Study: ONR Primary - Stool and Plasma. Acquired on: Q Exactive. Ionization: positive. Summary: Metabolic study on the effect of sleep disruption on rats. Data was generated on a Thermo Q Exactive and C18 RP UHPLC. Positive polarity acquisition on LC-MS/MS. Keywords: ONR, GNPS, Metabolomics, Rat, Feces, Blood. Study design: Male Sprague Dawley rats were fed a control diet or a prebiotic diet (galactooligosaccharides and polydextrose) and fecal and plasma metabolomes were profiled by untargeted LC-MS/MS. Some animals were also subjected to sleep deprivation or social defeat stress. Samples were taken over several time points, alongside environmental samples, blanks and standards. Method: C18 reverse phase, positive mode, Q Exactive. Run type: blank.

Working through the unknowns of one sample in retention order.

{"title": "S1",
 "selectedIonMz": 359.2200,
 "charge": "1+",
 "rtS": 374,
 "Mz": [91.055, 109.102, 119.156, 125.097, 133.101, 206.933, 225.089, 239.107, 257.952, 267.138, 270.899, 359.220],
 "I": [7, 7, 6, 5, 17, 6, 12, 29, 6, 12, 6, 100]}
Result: Low-mass fragments fit 133.101 C10H13+, 125.097 C8H13O+. No confident formula. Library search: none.

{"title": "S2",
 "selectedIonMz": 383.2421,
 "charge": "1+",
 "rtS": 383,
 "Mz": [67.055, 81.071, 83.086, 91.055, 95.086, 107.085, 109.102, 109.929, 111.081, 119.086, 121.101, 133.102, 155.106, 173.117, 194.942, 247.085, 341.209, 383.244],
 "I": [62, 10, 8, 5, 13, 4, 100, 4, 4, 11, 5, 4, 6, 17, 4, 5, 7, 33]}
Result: Low-mass fragments fit 173.117 C9H17O3+, 119.086 C9H11+, 109.102 C8H13+, 95.086 C7H11+, 83.086 C6H11+. No confident formula. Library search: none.

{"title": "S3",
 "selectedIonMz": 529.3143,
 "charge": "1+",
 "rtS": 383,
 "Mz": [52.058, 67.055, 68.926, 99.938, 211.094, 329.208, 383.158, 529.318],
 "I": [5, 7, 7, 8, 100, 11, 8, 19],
 "ann": ["", "C5H7+", "", "", "C9H16NaO4+", "C19H30NaO3+", "", "precursor"]}
Result: Best ion formula, uncertain: C29H46NaO7+.
